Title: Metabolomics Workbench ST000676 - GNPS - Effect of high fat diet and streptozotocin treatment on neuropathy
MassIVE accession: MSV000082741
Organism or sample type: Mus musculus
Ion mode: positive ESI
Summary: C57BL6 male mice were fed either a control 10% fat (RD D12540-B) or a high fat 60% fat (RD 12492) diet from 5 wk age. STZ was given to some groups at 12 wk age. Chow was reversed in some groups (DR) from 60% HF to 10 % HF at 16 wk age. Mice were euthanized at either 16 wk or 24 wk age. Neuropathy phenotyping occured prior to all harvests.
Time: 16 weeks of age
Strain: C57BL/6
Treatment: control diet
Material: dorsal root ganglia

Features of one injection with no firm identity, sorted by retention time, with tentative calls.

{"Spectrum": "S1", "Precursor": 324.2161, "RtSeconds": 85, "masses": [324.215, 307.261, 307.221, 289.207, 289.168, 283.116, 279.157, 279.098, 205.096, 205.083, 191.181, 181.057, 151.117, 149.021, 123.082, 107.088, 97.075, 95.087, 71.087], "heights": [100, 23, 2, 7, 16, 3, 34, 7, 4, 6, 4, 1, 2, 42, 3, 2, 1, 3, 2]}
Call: Best ion formula, uncertain: C18H30NO4+. A better scan would help confirm this.

{"Spectrum": "S2", "Precursor": 506.2531, "RtSeconds": 86, "masses": [489.277, 489.226, 383.154, 369.182, 369.162, 365.268, 306.282, 293.104, 249.113, 247.097, 229.087, 228.232, 185.091, 147.116, 121.072, 119.052, 111.048, 105.070], "heights": [3, 100, 7, 5, 9, 90, 5, 7, 14, 2, 3, 14, 2, 2, 2, 4, 2, 17], "label": ["", "C30H33O6+ loss of NH3", "", "C26H25O2+ loss of C4H11NO4", "", "", "", "", "C14H17O4+", "", "", "", "", "", "", "", "", "C8H9+"]}
Call: Best ion formula, uncertain: C30H36NO6+. Confidence 0.57.

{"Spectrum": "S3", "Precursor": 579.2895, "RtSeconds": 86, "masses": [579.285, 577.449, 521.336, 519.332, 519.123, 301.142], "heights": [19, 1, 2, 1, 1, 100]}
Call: Best ion formula, uncertain: C32H44NaO8+. A better scan would help confirm this. Confidence 0.85.

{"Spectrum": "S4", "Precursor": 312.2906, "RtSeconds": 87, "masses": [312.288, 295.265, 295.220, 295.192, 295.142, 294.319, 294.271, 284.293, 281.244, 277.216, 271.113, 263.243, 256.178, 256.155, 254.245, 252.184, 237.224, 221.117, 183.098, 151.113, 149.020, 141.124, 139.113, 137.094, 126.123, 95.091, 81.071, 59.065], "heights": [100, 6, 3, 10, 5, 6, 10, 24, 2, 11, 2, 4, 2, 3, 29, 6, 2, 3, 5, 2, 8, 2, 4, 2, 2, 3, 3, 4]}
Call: Best ion formula, uncertain: C19H38NO2+.

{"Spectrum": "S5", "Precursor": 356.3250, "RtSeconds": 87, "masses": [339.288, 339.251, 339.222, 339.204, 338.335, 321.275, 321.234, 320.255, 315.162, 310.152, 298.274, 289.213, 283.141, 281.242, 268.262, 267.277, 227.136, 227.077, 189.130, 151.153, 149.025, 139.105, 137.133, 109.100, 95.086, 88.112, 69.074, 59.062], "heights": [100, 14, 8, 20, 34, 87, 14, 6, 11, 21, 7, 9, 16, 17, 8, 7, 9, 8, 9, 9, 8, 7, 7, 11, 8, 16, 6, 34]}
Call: Small ions: 137.133 C10H17+, 95.086 C7H11+, 88.112 C5H14N+.

{"Spectrum": "S6", "Precursor": 369.3253, "RtSeconds": 88, "masses": [369.324, 327.078, 323.271, 312.267, 309.204, 284.236, 275.268, 268.160, 266.988, 255.209, 254.193, 239.177, 226.164, 183.116, 171.116, 157.097, 149.060, 105.073, 95.088], "heights": [100, 1, 1, 28, 1, 25, 1, 1, 1, 10, 1, 1, 1, 3, 9, 1, 1, 1, 1], "label": ["precursor", "", "", "C22H34N+ loss of C3H7N", "", "C20H30N+ loss of C5H11N", "", "", "", "C19H27+ loss of C6H14N2", "", "", "", "C14H15+ loss of C11H26N2", "C13H15+ loss of C12H26N2", "", "", "", ""]}
Call: C25H41N2+; most likely C25H40N2 as [M+H]+. No structure assigned. Confidence 0.89.

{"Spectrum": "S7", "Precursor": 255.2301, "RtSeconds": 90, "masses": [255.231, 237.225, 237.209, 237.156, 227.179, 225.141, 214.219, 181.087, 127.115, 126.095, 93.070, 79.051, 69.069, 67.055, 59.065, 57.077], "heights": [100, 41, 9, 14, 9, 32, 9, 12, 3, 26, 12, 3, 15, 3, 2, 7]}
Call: Best ion formula, uncertain: C16H31O2+. A better scan would help confirm this.

{"Spectrum": "S8", "Precursor": 313.1422, "RtSeconds": 90, "masses": [313.145, 285.302, 276.889, 269.037, 268.261, 255.248, 239.078, 205.085, 149.060, 149.023, 147.116, 121.097, 121.030, 99.048, 91.079, 91.054, 81.068, 71.087, 71.051, 65.038, 59.066, 59.058], "heights": [84, 5, 2, 2, 1, 3, 9, 28, 23, 100, 2, 1, 9, 1, 1, 74, 2, 2, 1, 4, 1, 2], "label": ["precursor", "", "", "", "", "", "", "C12H13O3+ loss of C7H8O", "C9H9O2+ loss of C10H12O2", "C8H5O3+ loss of C11H16O", "", "", "", "", "", "C7H7+", "", "", "", "", "", ""]}
Call: Likely Benzyl butyl phthalate, CCCCOC(=O)c1ccccc1C(=O)OCc1ccccc1 or a close isomer (C19H20O4, [M+H]+). Class: Benzene and substituted derivatives. Confidence 0.70.
Chance of each structure for C19H20O4 [M+H]+: 0.70 Benzyl butyl phthalate, CCCCOC(=O)c1ccccc1C(=O)OCc1ccccc1; 0.30 none of these
